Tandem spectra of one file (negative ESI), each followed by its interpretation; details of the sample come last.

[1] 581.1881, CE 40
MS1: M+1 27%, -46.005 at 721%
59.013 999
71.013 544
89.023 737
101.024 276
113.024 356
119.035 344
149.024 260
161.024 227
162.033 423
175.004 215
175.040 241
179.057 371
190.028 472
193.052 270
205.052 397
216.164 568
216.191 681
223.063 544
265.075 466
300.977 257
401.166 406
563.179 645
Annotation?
The ion is C27H33O14-. A better scan would help confirm this. Retention time: 322 s.

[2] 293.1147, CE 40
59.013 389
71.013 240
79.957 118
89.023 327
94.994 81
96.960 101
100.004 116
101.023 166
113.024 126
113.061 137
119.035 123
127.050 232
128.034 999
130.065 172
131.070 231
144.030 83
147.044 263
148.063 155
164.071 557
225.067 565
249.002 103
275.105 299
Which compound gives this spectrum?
Mass differences fit C5H7NO3 to 164.071. The spectrum may be mixed. Retention time: 322 s.

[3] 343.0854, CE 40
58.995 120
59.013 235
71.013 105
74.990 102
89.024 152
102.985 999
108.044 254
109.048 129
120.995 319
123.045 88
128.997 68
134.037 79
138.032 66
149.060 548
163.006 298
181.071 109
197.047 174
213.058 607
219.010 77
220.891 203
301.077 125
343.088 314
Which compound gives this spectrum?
No annotation. The spectrum may be mixed. Retention time: 322 s.

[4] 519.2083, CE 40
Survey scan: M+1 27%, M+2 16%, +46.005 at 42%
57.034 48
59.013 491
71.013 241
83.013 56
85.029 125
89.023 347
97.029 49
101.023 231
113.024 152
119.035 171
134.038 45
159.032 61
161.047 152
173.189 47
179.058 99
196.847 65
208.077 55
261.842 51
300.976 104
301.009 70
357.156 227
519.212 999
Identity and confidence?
Unknown. Retention time: 323 s.

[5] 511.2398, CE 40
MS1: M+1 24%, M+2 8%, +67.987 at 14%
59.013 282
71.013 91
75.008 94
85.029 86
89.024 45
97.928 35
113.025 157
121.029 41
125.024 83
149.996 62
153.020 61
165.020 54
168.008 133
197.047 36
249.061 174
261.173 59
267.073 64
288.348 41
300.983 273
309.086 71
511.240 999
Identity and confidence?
No confident match or formula. Retention time: 323 s.

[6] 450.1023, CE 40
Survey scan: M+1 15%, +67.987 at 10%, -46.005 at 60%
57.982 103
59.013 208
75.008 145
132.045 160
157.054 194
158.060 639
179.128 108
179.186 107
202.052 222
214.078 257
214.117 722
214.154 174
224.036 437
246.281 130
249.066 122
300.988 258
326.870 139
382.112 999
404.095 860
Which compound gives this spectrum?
Best ion formula, uncertain: C18H21NNaO11-. This ion alone may not settle the call. Retention time: 323 s.

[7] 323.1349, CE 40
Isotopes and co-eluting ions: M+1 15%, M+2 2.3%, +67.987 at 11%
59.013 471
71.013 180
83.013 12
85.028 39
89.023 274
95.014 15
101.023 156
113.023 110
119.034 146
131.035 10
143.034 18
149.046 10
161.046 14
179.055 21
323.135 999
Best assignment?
Not annotated. Retention time: 323 s.

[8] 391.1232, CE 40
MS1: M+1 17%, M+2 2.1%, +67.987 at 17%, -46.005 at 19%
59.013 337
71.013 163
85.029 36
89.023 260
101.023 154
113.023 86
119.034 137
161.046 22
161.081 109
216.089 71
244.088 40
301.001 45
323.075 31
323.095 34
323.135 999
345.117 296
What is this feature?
Best ion formula, uncertain: C14H24NaO11-. This ion alone may not settle the call. Retention time: 323 s.

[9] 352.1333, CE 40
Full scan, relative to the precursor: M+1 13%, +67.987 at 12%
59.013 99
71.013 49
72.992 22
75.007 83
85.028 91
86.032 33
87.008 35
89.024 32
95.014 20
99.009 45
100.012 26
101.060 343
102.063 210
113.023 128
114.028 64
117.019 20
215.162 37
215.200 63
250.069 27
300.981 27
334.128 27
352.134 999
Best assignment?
Ion C14H23O10-, likely [M-H]- of C14H24O10; structure open. What was isolated is the M+1 isotope of that ion. (p = 0.92). Retention time: 323 s.

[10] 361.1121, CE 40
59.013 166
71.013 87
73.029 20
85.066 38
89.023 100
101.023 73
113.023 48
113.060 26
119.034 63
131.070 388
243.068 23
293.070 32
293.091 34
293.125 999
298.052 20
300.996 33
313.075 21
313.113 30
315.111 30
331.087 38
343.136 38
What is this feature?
The ion is C13H22NaO10-. This ion alone may not settle the call. The spectrum may be mixed. Retention time: 324 s.

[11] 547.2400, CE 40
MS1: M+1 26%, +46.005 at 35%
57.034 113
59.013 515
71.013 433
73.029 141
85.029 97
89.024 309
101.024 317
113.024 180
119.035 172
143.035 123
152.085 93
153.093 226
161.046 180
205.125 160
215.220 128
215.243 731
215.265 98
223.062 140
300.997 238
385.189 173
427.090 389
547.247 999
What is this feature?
Unknown. Retention time: 324 s.

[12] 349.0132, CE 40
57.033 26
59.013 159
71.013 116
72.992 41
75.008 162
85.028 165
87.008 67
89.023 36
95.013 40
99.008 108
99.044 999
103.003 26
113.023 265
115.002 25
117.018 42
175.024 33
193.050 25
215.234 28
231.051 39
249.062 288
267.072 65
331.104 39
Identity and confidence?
Unknown. The spectrum may be mixed. Retention time: 324 s.

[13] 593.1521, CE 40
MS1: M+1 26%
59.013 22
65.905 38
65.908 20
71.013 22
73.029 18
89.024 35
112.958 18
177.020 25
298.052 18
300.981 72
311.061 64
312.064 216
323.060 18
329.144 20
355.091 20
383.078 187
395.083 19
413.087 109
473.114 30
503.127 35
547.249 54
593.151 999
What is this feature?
Ion C27H29O15-, likely [M-H]- of C27H30O15; structure open. Retention time: 324 s.

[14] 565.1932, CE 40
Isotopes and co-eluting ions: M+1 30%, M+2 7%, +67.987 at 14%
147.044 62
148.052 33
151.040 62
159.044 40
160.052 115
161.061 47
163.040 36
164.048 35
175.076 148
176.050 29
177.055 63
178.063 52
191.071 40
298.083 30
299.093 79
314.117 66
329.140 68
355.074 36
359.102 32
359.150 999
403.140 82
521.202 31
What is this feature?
Best ion formula, uncertain: C27H33O13-. This ion alone may not settle the call. Retention time: 324 s.

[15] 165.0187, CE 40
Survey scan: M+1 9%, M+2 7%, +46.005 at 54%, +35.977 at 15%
93.033 26
94.993 25
99.004 31
116.995 120
121.028 999 C7H5O2-
135.044 113
136.931 31
137.023 38
144.990 101
145.009 21
150.031 86
165.018 253 C8H5O4- precursor
Best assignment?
Ion C8H5O4-, likely [M-H]- of C8H6O4; structure open. (p = 0.89). Retention time: 324 s.
Ranked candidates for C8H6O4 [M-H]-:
  Terephthalic acid, O=C(O)c1ccc(C(=O)O)cc1, p=27%
  other, p=73%

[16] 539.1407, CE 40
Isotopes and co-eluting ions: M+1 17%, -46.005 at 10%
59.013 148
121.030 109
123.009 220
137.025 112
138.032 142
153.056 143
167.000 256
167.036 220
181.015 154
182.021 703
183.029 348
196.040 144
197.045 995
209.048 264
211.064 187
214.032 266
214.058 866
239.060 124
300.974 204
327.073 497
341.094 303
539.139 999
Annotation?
Unassigned. Retention time: 324 s.

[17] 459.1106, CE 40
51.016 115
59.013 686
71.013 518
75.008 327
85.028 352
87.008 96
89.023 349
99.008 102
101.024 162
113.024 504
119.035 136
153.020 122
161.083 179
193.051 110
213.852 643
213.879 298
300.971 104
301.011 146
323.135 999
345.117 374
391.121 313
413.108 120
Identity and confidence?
Unknown. The spectrum may be mixed. Retention time: 324 s.

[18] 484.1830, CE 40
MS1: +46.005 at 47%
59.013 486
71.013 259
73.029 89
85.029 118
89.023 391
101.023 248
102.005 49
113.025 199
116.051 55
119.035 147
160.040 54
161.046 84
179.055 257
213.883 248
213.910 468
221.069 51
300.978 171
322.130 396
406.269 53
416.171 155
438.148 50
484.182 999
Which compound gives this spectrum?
No confident match or formula. Retention time: 324 s.

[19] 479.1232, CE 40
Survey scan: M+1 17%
59.013 145 C2H3O2-
71.013 98 C3H3O2-
74.914 35
89.023 77 C3H5O3-
96.960 110 HO4S-
101.024 52 C4H5O3-
113.024 45 C5H5O3-
119.034 42 C4H7O4-
137.025 90
151.041 41
160.089 230 C11H12O-•
175.112 515 C12H15O-
215.090 268 C10H15O5-
215.117 229
219.102 334 C13H15O3-
239.057 48 C8H15O6S-
241.005 89
300.984 153 C7H9O11S-
399.167 289
411.108 89
479.119 999 C19H27O12S- precursor
Best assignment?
Ion C19H27O12S-, likely [M-H]- of C19H28O12S; structure open. (p = 0.84). Retention time: 325 s.

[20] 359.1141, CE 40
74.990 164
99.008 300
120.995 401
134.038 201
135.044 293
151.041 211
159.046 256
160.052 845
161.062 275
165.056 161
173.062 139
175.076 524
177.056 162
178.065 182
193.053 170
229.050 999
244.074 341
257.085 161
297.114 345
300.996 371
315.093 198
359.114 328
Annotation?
Best ion formula, uncertain: C19H19O7-. This ion alone may not settle the call. The spectrum may be mixed. Retention time: 325 s.

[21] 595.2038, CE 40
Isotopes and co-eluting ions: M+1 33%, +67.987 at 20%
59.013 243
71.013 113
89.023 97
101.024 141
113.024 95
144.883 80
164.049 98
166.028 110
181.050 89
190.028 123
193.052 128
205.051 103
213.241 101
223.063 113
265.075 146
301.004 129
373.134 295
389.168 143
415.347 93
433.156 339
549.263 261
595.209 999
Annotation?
No confident match or formula. Retention time: 325 s.

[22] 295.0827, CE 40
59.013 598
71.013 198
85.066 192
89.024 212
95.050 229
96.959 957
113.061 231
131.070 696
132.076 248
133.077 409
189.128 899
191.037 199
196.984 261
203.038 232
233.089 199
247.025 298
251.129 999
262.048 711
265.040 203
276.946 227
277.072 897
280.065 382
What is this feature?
Unassigned. The spectrum may be mixed. Retention time: 325 s.

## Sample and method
Source: Triticum aestivum
Mass spectrometer: Thermo Q Exactive HF-X Orbitrap
Study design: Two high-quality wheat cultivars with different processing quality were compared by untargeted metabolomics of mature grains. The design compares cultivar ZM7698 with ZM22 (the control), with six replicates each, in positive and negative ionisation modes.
Strain: Zhengmai 7698
Extract: 80% methanol
Method: negative polarity, C18
Material: grain
Run details: cultivar: ZM7698
Study: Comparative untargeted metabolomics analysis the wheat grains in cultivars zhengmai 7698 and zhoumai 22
